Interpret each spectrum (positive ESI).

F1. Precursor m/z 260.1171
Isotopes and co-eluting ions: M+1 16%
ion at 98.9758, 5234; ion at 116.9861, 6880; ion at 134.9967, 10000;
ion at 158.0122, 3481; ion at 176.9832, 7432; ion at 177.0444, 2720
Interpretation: Probably not a sample metabolite as such: calcium adduct ion, CaC10H22NO4+. tR 4.9 min.

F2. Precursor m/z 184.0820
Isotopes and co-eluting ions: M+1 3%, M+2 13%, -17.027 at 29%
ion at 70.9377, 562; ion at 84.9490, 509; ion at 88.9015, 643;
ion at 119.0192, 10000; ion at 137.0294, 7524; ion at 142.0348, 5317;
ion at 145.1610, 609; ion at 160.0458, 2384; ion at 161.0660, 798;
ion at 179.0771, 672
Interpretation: Probably not a sample metabolite as such: magnesium adduct ion, MgC7H14NO3+. tR 4.9 min.

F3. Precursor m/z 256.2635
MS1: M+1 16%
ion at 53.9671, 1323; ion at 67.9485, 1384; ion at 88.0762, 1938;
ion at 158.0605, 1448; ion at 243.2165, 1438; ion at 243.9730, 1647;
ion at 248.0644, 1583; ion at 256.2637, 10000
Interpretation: Best ion formula, uncertain: C16H34NO+. tR 4.9 min.

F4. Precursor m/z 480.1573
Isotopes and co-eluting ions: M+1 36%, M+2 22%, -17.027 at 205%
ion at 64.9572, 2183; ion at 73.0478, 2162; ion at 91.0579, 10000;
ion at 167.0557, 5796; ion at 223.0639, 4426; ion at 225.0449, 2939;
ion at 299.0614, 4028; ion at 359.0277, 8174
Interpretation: Likely siloxane background ion. tR 4.9 min.

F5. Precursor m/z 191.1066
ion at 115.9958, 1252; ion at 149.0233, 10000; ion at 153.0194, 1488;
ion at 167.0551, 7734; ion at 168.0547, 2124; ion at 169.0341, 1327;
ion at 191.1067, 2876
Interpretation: Likely siloxane background ion. This scan alone may not settle the call. The spectrum may be mixed. tR 4.9 min.

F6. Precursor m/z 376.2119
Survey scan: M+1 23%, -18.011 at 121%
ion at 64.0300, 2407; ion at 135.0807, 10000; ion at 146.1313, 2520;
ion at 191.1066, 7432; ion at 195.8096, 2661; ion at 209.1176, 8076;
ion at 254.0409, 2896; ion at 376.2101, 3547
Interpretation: [M+NH4]+ of C21H26O5; best candidate, uncertain: Bisphenol A (2,3-dihydroxypropyl) glycidyl ether, CC(C)(c1ccc(OCC(O)CO)cc1)c1ccc(OCC2CO2)cc1. Class: Benzene and substituted derivatives. tR 4.9 min.
Peak assignments: 64.0300 C5H4+•; 135.0807 C9H11O+; 191.1066 C12H15O2+; 209.1176 C12H17O3+; 376.2101 precursor
Ranked candidates for C21H26O5 [M+NH4]+: Bisphenol A (2,3-dihydroxypropyl) glycidyl ether, CC(C)(c1ccc(OCC(O)CO)cc1)c1ccc(OCC2CO2)cc1 64%; other 36%

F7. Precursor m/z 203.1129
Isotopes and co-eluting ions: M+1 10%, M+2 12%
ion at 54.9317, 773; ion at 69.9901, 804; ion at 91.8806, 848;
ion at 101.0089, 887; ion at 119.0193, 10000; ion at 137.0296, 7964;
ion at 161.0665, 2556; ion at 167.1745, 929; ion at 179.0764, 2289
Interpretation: Probably not a sample metabolite as such: magnesium adduct ion, MgC8H19O4+. tR 4.9 min.

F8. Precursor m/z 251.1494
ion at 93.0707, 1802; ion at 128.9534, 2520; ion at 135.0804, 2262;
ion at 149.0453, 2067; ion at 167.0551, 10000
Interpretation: Likely siloxane background ion. The spectrum may be mixed. tR 5.0 min.

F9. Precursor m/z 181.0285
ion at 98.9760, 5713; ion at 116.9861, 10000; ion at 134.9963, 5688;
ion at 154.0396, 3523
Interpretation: Probably not a sample metabolite as such: calcium adduct ion, CaC6H9N2O2+. This scan alone may not settle the call. The spectrum may be mixed. tR 5.0 min.

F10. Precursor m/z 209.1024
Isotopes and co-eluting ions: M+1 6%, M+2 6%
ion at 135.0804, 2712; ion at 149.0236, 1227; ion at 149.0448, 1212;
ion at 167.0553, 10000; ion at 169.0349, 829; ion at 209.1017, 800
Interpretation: Best ion formula, uncertain: C8H17O6+. tR 5.0 min.
Peak assignments: 149.0448 C5H9O5+; 167.0553 C5H11O6+; 209.1017 precursor
Ranked candidates for C8H16O6 [M+H]+: propan-2-yl (2S,3R,4R)-2,3,4,5-tetrahydroxypentanoate, CC(C)OC(=O)C(O)C(O)C(O)CO 19%; other 81%

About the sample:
Organism or sample type: Homo sapiens
Instrument: Thermo Scientific Q Exactive Orbitrap
Study design: Phase I dose-escalation trial of intracerebroventricular transplantation of allogeneic neural stem cells in patients with secondary progressive multiple sclerosis. CSF was profiled by metabolomics and lipidomics at run-in and at follow-up times after transplantation to see time and dose responses.
Time: run-in end (before transplantation)
Clinical group: secondary progressive multiple sclerosis
Treatment: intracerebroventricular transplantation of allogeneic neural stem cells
Method: lipidomics positive mode
Material: cerebrospinal fluid
Title: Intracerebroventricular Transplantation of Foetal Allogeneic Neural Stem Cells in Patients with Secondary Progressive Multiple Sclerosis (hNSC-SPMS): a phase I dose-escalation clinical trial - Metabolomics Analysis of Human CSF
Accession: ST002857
